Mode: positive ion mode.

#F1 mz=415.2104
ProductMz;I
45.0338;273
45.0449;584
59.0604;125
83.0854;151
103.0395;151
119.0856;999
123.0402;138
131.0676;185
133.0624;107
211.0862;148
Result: By mass alone: 119.0856 C9H11+, 83.0854 C6H11+, 59.0604 C2H7N2+, 45.0338 C2H5O+. No formula scored well. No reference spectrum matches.

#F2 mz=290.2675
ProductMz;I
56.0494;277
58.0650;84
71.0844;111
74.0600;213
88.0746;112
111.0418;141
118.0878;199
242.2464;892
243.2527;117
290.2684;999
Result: Ion C16H36NO3+, likely [M+H]+ of C16H35NO3; structure open.
Structure candidates for C16H35NO3 [M+H]+, most likely first: N,N-bis(2-hydroxyethyl)dodecan-1-amine oxide, CCCCCCCCCCCC[N+]([O-])(CCO)CCO (0.49); something else (0.51)

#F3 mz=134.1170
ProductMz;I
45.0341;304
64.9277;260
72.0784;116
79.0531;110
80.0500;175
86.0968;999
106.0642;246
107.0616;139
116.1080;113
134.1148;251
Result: Best ion formula, uncertain: C6H16NO2+. The call may need more than this one scan.

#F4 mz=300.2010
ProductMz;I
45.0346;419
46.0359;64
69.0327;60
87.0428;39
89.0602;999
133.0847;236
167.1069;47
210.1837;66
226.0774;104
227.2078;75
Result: Likely Hexaethylene glycol, OCCOCCOCCOCCOCCOCCO (C12H26O7, [M+NH4]+).
Structure candidates for C12H26O7 [M+NH4]+, most likely first: Hexaethylene glycol, OCCOCCOCCOCCOCCOCCO (0.88); something else (0.12)

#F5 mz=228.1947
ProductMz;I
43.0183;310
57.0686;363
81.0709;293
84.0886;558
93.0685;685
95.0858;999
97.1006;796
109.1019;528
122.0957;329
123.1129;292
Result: Ion C13H26NO2+, likely [M+H]+ of C13H25NO2; structure open.

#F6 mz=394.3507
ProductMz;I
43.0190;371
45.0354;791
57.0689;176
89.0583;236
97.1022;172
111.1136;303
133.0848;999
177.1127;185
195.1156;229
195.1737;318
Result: By mass alone: 97.1022 C7H13+, 89.0583 C4H9O2+, 57.0689 C4H9+, 43.0190 C2H3O+. No formula scored well. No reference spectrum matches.

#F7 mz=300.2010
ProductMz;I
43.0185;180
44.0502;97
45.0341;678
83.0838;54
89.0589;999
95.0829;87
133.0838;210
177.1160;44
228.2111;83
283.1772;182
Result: Precursor loses NH3 to 283.1772. Likely Hexaethylene glycol, OCCOCCOCCOCCOCCOCCO (C12H26O7, [M+NH4]+).
Structure candidates for C12H26O7 [M+NH4]+, most likely first: Hexaethylene glycol, OCCOCCOCCOCCOCCOCCO (0.89); something else (0.11)

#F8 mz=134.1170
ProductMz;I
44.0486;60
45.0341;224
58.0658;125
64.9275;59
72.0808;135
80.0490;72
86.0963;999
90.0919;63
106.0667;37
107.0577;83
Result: Ion C6H16NO2+, likely [M+H]+ of C6H15NO2; structure open.

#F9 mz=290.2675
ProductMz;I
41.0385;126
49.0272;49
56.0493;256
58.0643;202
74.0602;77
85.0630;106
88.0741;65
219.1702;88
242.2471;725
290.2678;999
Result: [M+H]+ of C16H35NO3; a weak lead is N,N-bis(2-hydroxyethyl)dodecan-1-amine oxide, CCCCCCCCCCCC[N+]([O-])(CCO)CCO or something close to it.
Structure candidates for C16H35NO3 [M+H]+, most likely first: N,N-bis(2-hydroxyethyl)dodecan-1-amine oxide, CCCCCCCCCCCC[N+]([O-])(CCO)CCO (0.64); something else (0.36)

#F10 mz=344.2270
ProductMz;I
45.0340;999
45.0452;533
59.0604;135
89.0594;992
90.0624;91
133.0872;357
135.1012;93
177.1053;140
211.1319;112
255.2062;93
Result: By mass alone: 135.1012 C6H15O3+, 89.0594 C4H9O2+, 59.0604 C2H7N2+, 45.0340 C2H5O+. Candidate ion formulas, none certain: C15H30N5O4+ (80% of fragment height). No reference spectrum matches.

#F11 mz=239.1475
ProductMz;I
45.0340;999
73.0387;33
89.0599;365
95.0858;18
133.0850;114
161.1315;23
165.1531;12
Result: [M+H]+ of C10H22O6; best candidate, uncertain: pentaethylene glycol, OCCOCCOCCOCCOCCO.
Structure candidates for C10H22O6 [M+H]+, most likely first: pentaethylene glycol, OCCOCCOCCOCCOCCO (0.66); something else (0.34)

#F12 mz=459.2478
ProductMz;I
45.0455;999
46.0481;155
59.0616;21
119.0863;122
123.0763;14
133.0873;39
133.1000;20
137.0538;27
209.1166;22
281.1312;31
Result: Candidate ion formulas, none certain: C25H35N2O6+ (78% of fragment height). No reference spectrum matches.

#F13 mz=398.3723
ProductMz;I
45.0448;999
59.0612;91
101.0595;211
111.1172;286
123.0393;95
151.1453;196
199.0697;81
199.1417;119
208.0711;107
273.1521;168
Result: By mass alone: 111.1172 C8H15+, 59.0612 C2H7N2+. Candidate ion formulas, none certain: C23H48N3O2+ (37% of fragment height). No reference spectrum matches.

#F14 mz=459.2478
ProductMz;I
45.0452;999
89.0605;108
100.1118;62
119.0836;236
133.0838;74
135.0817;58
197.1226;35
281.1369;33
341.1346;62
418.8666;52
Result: By mass alone: 100.1118 C6H14N+, 89.0605 C4H9O2+. No formula scored well. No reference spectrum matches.

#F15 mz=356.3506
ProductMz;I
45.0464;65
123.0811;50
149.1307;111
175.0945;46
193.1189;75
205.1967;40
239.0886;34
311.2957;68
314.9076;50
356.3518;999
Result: Precursor loses C2H7N to 311.2957. Best ion formula, uncertain: C22H46NO2+.

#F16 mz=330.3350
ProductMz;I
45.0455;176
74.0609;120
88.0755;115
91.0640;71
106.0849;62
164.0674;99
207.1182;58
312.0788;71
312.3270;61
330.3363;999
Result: Precursor loses H2O to 312.3270. Best ion formula, uncertain: C20H44NO2+.

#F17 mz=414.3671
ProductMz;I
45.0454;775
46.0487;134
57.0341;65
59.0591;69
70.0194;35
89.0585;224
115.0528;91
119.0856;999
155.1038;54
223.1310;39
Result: By mass alone: 119.0856 C9H11+, 89.0585 C4H9O2+, 59.0591 C2H7N2+, 57.0341 C3H5O+. Candidate ion formulas, none certain: C23H48N3O3+ (81% of fragment height). If right, neutral C23H47N3O3, [M+H]+. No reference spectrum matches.

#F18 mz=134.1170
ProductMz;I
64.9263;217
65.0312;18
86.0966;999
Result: Ion C6H16NO2+, likely [M+H]+ of C6H15NO2; structure open.

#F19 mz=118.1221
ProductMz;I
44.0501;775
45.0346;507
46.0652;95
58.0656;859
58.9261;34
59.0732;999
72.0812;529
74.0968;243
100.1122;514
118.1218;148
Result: Precursor loses H2O to 100.1122, C2H6O to 72.0812. Likely N,N-Diethylethanolamine, CCN(CC)CCO (C6H15NO, [M+H]+).
Structure candidates for C6H15NO [M+H]+, most likely first: N,N-Diethylethanolamine, CCN(CC)CCO (0.80); something else (0.20)

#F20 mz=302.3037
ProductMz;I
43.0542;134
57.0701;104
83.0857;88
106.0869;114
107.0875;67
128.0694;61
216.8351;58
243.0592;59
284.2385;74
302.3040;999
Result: Ion C18H40NO2+, likely [M+H]+ of C18H39NO2; structure open.
Structure candidates for C18H36O2 [M+NH4]+, most likely first: stearic acid, CCCCCCCCCCCCCCCCCC(=O)O (0.19); Methyl heptadecanoate, CCCCCCCCCCCCCCCCC(=O)OC (0.05); something else (0.76)

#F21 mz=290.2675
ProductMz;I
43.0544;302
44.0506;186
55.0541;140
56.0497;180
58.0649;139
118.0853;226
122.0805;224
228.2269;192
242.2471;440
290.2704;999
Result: Best ion formula, uncertain: C16H36NO3+.
Structure candidates, most likely first: N,N-bis(2-hydroxyethyl)dodecan-1-amine oxide, CCCCCCCCCCCC[N+]([O-])(CCO)CCO as [M+H]+ (0.12); 16-hydroxypalmitic acid, O=C(O)CCCCCCCCCCCCCCCO as [M+NH4]+ (0.07); something else (0.81)

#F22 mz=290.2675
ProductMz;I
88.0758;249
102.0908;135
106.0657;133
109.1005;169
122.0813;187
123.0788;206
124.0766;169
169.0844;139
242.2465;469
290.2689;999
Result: [M+H]+ of C16H35NO3; a weak lead is N,N-bis(2-hydroxyethyl)dodecan-1-amine oxide, CCCCCCCCCCCC[N+]([O-])(CCO)CCO or something close to it. This scan alone may not settle the call.
Structure candidates for C16H35NO3 [M+H]+, most likely first: N,N-bis(2-hydroxyethyl)dodecan-1-amine oxide, CCCCCCCCCCCC[N+]([O-])(CCO)CCO (0.57); something else (0.43)

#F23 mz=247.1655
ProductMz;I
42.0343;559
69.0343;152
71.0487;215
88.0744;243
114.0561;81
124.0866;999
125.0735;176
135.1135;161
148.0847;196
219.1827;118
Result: Possibly a dimer of the ion at 124.0866. By mass alone: 114.0561 C5H8NO2+, 88.0744 C4H10NO+, 42.0343 C2H4N+. Candidate ion formulas, none certain: C11H23N2O4+ (71% of fragment height). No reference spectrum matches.

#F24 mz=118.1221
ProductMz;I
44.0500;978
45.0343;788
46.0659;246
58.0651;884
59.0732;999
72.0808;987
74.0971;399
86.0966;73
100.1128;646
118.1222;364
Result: Precursor loses H2O to 100.1128, C2H6O to 72.0808. Likely N,N-Diethylethanolamine, CCN(CC)CCO (C6H15NO, [M+H]+). Class: Organonitrogen compounds.
Structure candidates for C6H15NO [M+H]+, most likely first: N,N-Diethylethanolamine, CCN(CC)CCO (0.80); something else (0.20)

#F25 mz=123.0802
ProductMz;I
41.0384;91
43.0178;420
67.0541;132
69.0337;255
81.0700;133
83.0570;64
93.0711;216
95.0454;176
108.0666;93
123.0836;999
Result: Precursor loses CH2O to 93.0711, C2H2O to 81.0700. By mass alone: 93.0711 C7H9+, 81.0700 C6H9+, 43.0178 C2H3O+, 41.0384 C3H5+. Candidate ion formulas, none certain: C8H11O+ (66% of fragment height). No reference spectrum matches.

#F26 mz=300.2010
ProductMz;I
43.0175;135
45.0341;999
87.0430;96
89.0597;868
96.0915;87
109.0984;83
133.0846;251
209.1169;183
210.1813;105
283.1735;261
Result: Precursor loses NH3 to 283.1735. Likely Hexaethylene glycol, OCCOCCOCCOCCOCCOCCO (C12H26O7, [M+NH4]+).
Structure candidates for C12H26O7 [M+NH4]+, most likely first: Hexaethylene glycol, OCCOCCOCCOCCOCCOCCO (0.88); something else (0.12)

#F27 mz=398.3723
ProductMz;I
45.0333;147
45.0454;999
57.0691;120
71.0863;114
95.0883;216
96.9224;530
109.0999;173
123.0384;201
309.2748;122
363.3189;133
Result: By mass alone: 71.0863 C5H11+, 57.0691 C4H9+, 45.0333 C2H5O+. No formula scored well. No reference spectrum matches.

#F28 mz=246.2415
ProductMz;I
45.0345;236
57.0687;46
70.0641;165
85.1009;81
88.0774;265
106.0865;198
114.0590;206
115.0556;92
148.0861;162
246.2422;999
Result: Composition C14H32NO2+; not identified further.

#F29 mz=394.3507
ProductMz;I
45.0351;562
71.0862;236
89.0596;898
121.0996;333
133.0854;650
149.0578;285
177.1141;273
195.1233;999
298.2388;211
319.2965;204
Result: By mass alone: 89.0596 C4H9O2+, 71.0862 C5H11+, 45.0351 C2H5O+. No formula scored well. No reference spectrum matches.

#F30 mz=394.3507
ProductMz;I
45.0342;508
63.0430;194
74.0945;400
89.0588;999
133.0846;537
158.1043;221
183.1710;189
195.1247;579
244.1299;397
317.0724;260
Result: By mass alone: 89.0588 C4H9O2+, 63.0430 C2H7O2+, 45.0342 C2H5O+. No formula scored well. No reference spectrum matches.

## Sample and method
Sample origin: Homo sapiens
Mass spectrometer: 6545 Q-TOF LC/MS
Data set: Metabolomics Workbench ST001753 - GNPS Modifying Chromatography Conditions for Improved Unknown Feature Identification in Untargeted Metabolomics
